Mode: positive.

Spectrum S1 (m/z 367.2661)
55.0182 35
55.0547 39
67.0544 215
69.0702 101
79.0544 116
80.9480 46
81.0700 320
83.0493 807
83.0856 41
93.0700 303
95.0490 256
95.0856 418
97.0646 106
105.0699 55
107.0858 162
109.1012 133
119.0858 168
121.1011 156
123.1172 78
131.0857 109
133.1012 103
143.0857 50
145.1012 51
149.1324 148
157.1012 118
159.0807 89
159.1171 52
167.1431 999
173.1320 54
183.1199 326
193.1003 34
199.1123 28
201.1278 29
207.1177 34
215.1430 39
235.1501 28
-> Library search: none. Formula candidates: C22H39O2S+, score 0.51. Assuming C22H39O2S+: peaks explained: 183.1199 C11H19S+, 173.1320 C13H17+, 167.1431 C11H19O+, 159.1171 C12H15+, 159.0807 C11H11O+, 157.1012 C12H13+, 149.1324 C11H17+, 145.1012 C11H13+, 143.0857 C11H11+, 133.1012 C10H13+, 131.0857 C10H11+, 123.1172 C9H15+, 121.1011 C9H13+, 119.0858 C9H11+, 109.1012 C8H13+, 107.0858 C8H11+, 105.0699 C8H9+, 97.0646 C6H9O+, 95.0856 C7H11+, 95.0490 C6H7O+, 93.0700 C7H9+, 83.0856 C6H11+, 83.0493 C5H7O+, 81.0700 C6H9+, 79.0544 C6H7+, 69.0702 C5H9+, 67.0544 C5H7+. tR 309 s.

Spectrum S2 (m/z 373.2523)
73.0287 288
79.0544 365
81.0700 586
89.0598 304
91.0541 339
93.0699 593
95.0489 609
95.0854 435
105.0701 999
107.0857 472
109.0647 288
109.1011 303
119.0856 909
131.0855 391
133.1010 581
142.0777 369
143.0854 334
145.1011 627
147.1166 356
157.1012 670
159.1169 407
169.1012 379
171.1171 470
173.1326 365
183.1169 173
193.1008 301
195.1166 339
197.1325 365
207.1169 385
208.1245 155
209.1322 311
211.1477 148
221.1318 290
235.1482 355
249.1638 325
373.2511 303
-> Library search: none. Formula candidates: C27H33O+, score 0.90. Assuming C27H33O+: assigned ions: 249.1638 C19H21+, 235.1482 C18H19+, 221.1318 C17H17+, 211.1477 C16H19+, 209.1322 C16H17+, 207.1169 C16H15+, 197.1325 C15H17+, 195.1166 C15H15+, 193.1008 C15H13+, 183.1169 C14H15+, 173.1326 C13H17+, 171.1171 C13H15+, 169.1012 C13H13+, 159.1169 C12H15+, 157.1012 C12H13+, 147.1166 C11H15+, 145.1011 C11H13+, 143.0854 C11H11+, 133.1010 C10H13+, 131.0855 C10H11+, 119.0856 C9H11+, 109.1011 C8H13+, 109.0647 C7H9O+, 107.0857 C8H11+, 105.0701 C8H9+, 95.0854 C7H11+, 95.0489 C6H7O+, 93.0699 C7H9+, 91.0541 C7H7+, 81.0700 C6H9+, 79.0544 C6H7+. tR 302 s.

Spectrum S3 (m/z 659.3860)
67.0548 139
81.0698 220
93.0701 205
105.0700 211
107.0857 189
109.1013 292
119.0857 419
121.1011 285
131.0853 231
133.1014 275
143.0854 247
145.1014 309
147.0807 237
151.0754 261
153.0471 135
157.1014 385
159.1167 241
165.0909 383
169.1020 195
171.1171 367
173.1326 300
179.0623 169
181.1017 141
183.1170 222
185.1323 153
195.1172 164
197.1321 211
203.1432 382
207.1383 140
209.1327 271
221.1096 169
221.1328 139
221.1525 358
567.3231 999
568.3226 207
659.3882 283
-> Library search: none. Formula: undetermined. Precursor loses C3H9NO2 to 568.3226. Fragments with one fitting formula: 173.1326 C13H17+, 171.1171 C13H15+, 169.1020 C13H13+, 159.1167 C12H15+, 157.1014 C12H13+, 145.1014 C11H13+, 143.0854 C11H11+, 133.1014 C10H13+, 131.0853 C10H11+, 121.1011 C9H13+, 119.0857 C9H11+, 109.1013 C8H13+, 107.0857 C8H11+, 105.0700 C8H9+, 93.0701 C7H9+, 81.0698 C6H9+, 67.0548 C5H7+. tR 325 s.

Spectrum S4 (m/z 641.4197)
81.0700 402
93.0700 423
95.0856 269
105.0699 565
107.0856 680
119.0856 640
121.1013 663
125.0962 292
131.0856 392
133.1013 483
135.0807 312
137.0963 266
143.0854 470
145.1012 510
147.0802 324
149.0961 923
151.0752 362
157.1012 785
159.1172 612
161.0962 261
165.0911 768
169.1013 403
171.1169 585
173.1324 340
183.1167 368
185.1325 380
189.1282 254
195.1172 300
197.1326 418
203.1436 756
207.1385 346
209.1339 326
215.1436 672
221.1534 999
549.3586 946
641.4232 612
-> The ion is C42H57O5+. Class: Prenol lipids. tR 295 s.
Chance of each structure for C42H58O6 [M+H-H2O]+: 0.23 Fucoxanthin, CC(=O)OC1CC(C)(C)C(=C=CC(C)=CC=CC(C)=CC=CC=C(C)C=CC=C(C)C(=O)CC23OC2(C)CC(O)CC3(C)C)C(C)(O)C1; 0.77 not listed
Peaks: m/z 641.4232 C42H57O5+ (precursor); m/z 549.3586 C35H49O5+ (loss of C7H8); m/z 221.1534 C14H21O2+; m/z 215.1436 C15H19O+; m/z 207.1385 C13H19O2+; m/z 203.1436 C14H19O+; m/z 197.1326 C15H17+; m/z 195.1172 C15H15+; m/z 189.1282 C13H17O+; m/z 185.1325 C14H17+; m/z 183.1167 C14H15+; m/z 173.1324 C13H17+; m/z 171.1169 C13H15+; m/z 169.1013 C13H13+; m/z 165.0911 C10H13O2+; m/z 161.0962 C11H13O+; m/z 159.1172 C12H15+; m/z 157.1012 C12H13+; m/z 151.0752 C9H11O2+; m/z 149.0961 C10H13O+; m/z 147.0802 C10H11O+; m/z 145.1012 C11H13+; m/z 143.0854 C11H11+; m/z 137.0963 C9H13O+; m/z 135.0807 C9H11O+; m/z 133.1013 C10H13+; m/z 131.0856 C10H11+; m/z 125.0962 C8H13O+; m/z 121.1013 C9H13+; m/z 119.0856 C9H11+; m/z 107.0856 C8H11+; m/z 105.0699 C8H9+; m/z 95.0856 C7H11+; m/z 93.0700 C7H9+; m/z 81.0700 C6H9+

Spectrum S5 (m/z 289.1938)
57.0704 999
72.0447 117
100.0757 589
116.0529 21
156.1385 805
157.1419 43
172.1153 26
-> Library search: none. Formula candidates: C14H29N2O2S+, score 0.76. If right, neutral C14H28N2O2S, [M+H]+. Assuming C14H29N2O2S+: main product ions: 156.1385 C9H18NO+, 100.0757 C5H10NO+, 72.0447 C3H6NO+, 57.0704 C4H9+. tR 259 s.

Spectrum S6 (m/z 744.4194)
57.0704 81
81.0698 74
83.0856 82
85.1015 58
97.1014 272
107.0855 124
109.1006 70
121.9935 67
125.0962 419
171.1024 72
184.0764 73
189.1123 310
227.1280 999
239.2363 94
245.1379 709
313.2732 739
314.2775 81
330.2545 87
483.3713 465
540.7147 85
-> Best ion formula, uncertain: C34H66NO14S+. Class: Glycerolipids. tR 284 s.
Peaks: m/z 483.3713 C31H49NO3+•; m/z 313.2732 C19H37O3+; m/z 245.1379 C12H21O5+; m/z 239.2363 C16H31O+; m/z 227.1280 C12H19O4+; m/z 189.1123 C9H17O4+; m/z 184.0764 C12H10NO+; m/z 171.1024 C9H15O3+; m/z 125.0962 C8H13O+; m/z 109.1006 C8H13+; m/z 107.0855 C8H11+; m/z 97.1014 C7H13+; m/z 85.1015 C6H13+; m/z 83.0856 C6H11+; m/z 81.0698 C6H9+; m/z 57.0704 C4H9+

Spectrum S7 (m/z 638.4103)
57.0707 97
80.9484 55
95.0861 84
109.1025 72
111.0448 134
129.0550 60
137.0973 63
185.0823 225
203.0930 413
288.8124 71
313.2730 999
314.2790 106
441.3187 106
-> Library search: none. Formula: undetermined. Fragments with one fitting formula: 129.0550 C6H9O3+, 111.0448 C6H7O2+, 95.0861 C7H11+. tR 288 s.

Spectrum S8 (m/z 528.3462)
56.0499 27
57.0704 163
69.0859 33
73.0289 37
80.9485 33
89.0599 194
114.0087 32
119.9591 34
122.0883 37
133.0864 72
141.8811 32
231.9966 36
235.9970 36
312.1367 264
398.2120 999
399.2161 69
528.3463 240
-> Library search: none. Formula: undetermined. Fragments with one fitting formula: 133.0864 C6H13O3+, 89.0599 C4H9O2+, 57.0704 C4H9+. Often a marker: 89.0599 (polyethylene glycol unit); isomers are possible. tR 311 s.

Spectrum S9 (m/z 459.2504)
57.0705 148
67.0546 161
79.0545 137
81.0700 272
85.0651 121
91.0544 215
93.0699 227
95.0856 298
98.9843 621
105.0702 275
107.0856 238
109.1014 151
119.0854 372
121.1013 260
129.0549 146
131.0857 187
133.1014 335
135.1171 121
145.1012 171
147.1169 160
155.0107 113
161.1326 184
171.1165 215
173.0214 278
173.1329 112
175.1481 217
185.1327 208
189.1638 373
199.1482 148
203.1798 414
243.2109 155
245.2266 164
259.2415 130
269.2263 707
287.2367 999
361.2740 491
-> A weak lead: LPA 20:4, C23H39O7P, [M+H]+. tR 265 s.
Peaks: m/z 361.2740 C23H37O3+ (loss of H3PO4); m/z 287.2367 C20H31O+; m/z 269.2263 C20H29+; m/z 259.2415 C19H31+; m/z 245.2266 C18H29+; m/z 243.2109 C18H27+; m/z 203.1798 C15H23+; m/z 199.1482 C15H19+; m/z 189.1638 C14H21+; m/z 185.1327 C14H17+; m/z 175.1481 C13H19+; m/z 173.1329 C13H17+; m/z 173.0214 C3H10O6P+; m/z 171.1165 C13H15+; m/z 161.1326 C12H17+; m/z 155.0107 C3H8O5P+; m/z 147.1169 C11H15+; m/z 145.1012 C11H13+; m/z 135.1171 C10H15+; m/z 133.1014 C10H13+; m/z 131.0857 C10H11+; m/z 129.0549 C6H9O3+; m/z 121.1013 C9H13+; m/z 119.0854 C9H11+; m/z 109.1014 C8H13+; m/z 107.0856 C8H11+; m/z 105.0702 C8H9+; m/z 98.9843 H4O4P+; m/z 95.0856 C7H11+; m/z 93.0699 C7H9+; m/z 91.0544 C7H7+; m/z 85.0651 C5H9O+; m/z 81.0700 C6H9+; m/z 79.0545 C6H7+; m/z 67.0546 C5H7+; m/z 57.0705 C4H9+

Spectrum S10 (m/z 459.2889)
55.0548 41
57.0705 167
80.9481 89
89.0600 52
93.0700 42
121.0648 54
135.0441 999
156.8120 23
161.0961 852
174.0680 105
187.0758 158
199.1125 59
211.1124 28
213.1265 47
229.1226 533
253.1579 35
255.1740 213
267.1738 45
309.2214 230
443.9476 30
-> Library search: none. Formula candidates: C31H39O3+, score 0.75. Assuming C31H39O3+: fragment formulas: 309.2214 C22H29O+, 267.1738 C19H23O+, 255.1740 C18H23O+, 229.1226 C15H17O2+, 213.1265 C15H17O+, 199.1125 C14H15O+, 187.0758 C12H11O2+, 161.0961 C11H13O+, 135.0441 C8H7O2+, 121.0648 C8H9O+, 93.0700 C7H9+, 57.0705 C4H9+, 55.0548 C4H7+. tR 340 s.

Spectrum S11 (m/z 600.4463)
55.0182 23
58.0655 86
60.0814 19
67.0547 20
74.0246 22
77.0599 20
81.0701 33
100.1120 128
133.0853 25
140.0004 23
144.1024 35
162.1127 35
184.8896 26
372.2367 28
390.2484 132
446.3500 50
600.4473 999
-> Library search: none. Formula candidates: C33H62NO8+, score 0.80. Assuming C33H62NO8+: peaks explained: 446.3500 C24H48NO6+, 390.2484 C19H36NO7+, 372.2367 C19H34NO6+, 162.1127 C7H16NO3+, 144.1024 C7H14NO2+, 100.1120 C6H14N+, 81.0701 C6H9+, 77.0599 C3H9O2+, 74.0246 C2H4NO2+, 67.0547 C5H7+, 60.0814 C3H10N+, 58.0655 C3H8N+, 55.0182 C3H3O+. tR 299 s.

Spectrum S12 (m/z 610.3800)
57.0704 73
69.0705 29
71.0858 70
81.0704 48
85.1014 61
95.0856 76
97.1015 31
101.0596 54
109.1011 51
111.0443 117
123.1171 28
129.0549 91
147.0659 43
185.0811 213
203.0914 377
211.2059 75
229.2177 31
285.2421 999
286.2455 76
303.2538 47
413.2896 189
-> Best ion formula, uncertain: C30H52N5O8+. The call may need more than this one scan. tR 261 s.
Peaks: m/z 285.2421 C17H33O3+; m/z 211.2059 C14H27O+; m/z 203.0914 C9H15O5+; m/z 185.0811 C9H13O4+; m/z 129.0549 C6H9O3+; m/z 111.0443 C6H7O2+; m/z 109.1011 C8H13+; m/z 101.0596 C5H9O2+; m/z 95.0856 C7H11+; m/z 85.1014 C6H13+; m/z 81.0704 C6H9+; m/z 71.0858 C5H11+; m/z 57.0704 C4H9+

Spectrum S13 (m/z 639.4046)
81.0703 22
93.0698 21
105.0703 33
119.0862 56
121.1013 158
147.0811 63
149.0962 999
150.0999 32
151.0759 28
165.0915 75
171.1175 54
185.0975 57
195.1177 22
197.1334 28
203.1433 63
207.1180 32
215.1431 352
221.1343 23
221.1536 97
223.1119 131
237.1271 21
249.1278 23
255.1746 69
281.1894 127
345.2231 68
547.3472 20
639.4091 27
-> Best ion formula, uncertain: C42H55O5+. tR 317 s.
Peaks: m/z 639.4091 C42H55O5+ (precursor); m/z 281.1894 C20H25O+; m/z 255.1746 C18H23O+; m/z 223.1119 C16H15O+; m/z 221.1536 C14H21O2+; m/z 215.1431 C15H19O+; m/z 203.1433 C14H19O+; m/z 171.1175 C13H15+; m/z 165.0915 C10H13O2+; m/z 149.0962 C10H13O+; m/z 147.0811 C10H11O+; m/z 121.1013 C9H13+; m/z 119.0862 C9H11+

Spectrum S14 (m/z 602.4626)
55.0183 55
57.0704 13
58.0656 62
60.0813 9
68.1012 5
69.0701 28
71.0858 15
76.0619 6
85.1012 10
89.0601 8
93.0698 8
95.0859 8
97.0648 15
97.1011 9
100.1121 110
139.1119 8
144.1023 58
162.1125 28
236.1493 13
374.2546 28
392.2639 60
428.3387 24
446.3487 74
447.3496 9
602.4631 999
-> Best ion formula, uncertain: C33H64NO8+. tR 285 s.
Peaks: m/z 602.4631 C33H64NO8+ (precursor); m/z 446.3487 C24H48NO6+; m/z 428.3387 C24H46NO5+; m/z 392.2639 C19H38NO7+; m/z 374.2546 C19H36NO6+; m/z 236.1493 C10H22NO5+; m/z 162.1125 C7H16NO3+; m/z 144.1023 C7H14NO2+; m/z 139.1119 C9H15O+; m/z 100.1121 C6H14N+; m/z 97.1011 C7H13+; m/z 97.0648 C6H9O+; m/z 95.0859 C7H11+; m/z 93.0698 C7H9+; m/z 85.1012 C6H13+; m/z 71.0858 C5H11+; m/z 69.0701 C5H9+; m/z 60.0813 C3H10N+; m/z 58.0656 C3H8N+; m/z 57.0704 C4H9+; m/z 55.0183 C3H3O+

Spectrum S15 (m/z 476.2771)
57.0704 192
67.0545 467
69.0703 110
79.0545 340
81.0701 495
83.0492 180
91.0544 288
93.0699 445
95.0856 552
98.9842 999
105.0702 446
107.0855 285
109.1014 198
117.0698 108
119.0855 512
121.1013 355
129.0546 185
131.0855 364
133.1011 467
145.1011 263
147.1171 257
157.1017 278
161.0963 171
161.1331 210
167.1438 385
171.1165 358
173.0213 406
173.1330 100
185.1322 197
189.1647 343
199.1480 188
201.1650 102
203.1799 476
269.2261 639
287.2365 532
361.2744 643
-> Best ion formula, uncertain: C23H43NO7P+. Another ion of the same compound would help confirm this. tR 265 s.
Peaks: m/z 287.2365 C20H31O+; m/z 269.2261 C20H29+; m/z 203.1799 C15H23+; m/z 199.1480 C15H19+; m/z 189.1647 C14H21+; m/z 185.1322 C14H17+; m/z 173.1330 C13H17+; m/z 173.0213 C3H10O6P+; m/z 171.1165 C13H15+; m/z 167.1438 C11H19O+; m/z 161.1331 C12H17+; m/z 161.0963 C11H13O+; m/z 157.1017 C12H13+; m/z 147.1171 C11H15+; m/z 145.1011 C11H13+; m/z 133.1011 C10H13+; m/z 131.0855 C10H11+; m/z 129.0546 C6H9O3+; m/z 121.1013 C9H13+; m/z 119.0855 C9H11+; m/z 117.0698 C9H9+; m/z 109.1014 C8H13+; m/z 107.0855 C8H11+; m/z 105.0702 C8H9+; m/z 98.9842 H4O4P+; m/z 95.0856 C7H11+; m/z 93.0699 C7H9+; m/z 91.0544 C7H7+; m/z 83.0492 C5H7O+; m/z 81.0701 C6H9+; m/z 79.0545 C6H7+; m/z 69.0703 C5H9+; m/z 67.0545 C5H7+; m/z 57.0704 C4H9+

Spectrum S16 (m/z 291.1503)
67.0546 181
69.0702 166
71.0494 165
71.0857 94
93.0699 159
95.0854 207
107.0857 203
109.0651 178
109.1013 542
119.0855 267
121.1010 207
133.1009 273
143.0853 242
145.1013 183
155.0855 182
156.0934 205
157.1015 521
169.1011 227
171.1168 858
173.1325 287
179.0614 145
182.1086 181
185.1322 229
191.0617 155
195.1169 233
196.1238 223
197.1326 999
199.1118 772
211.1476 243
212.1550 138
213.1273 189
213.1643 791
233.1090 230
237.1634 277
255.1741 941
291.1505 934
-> Best ion formula, uncertain: C19H24K+. Another ion of the same compound would help confirm this. tR 280 s.
Peaks: m/z 291.1505 C19H24K+ (precursor); m/z 237.1634 C18H21+ (loss of CH3K); m/z 213.1643 C16H21+ (loss of C3H3K); m/z 211.1476 C16H19+ (loss of C3H5K); m/z 197.1326 C15H17+ (loss of C4H7K); m/z 196.1238 C15H16+•; m/z 195.1169 C15H15+ (loss of C4H9K); m/z 185.1322 C14H17+; m/z 182.1086 C14H14+•; m/z 173.1325 C13H17+; m/z 171.1168 C13H15+; m/z 169.1011 C13H13+; m/z 157.1015 C12H13+; m/z 156.0934 C12H12+•; m/z 155.0855 C12H11+; m/z 145.1013 C11H13+; m/z 143.0853 C11H11+; m/z 133.1009 C10H13+; m/z 121.1010 C9H13+; m/z 119.0855 C9H11+; m/z 109.1013 C8H13+; m/z 107.0857 C8H11+; m/z 95.0854 C7H11+; m/z 93.0699 C7H9+; m/z 71.0857 C5H11+; m/z 69.0702 C5H9+; m/z 67.0546 C5H7+

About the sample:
Source given for the study: environmental samples
Instrument: Q Exactive
Preparation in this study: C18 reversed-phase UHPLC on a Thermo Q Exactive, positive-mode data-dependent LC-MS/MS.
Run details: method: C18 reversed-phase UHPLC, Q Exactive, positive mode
Study: EMP 500 Metabolomics
Tags: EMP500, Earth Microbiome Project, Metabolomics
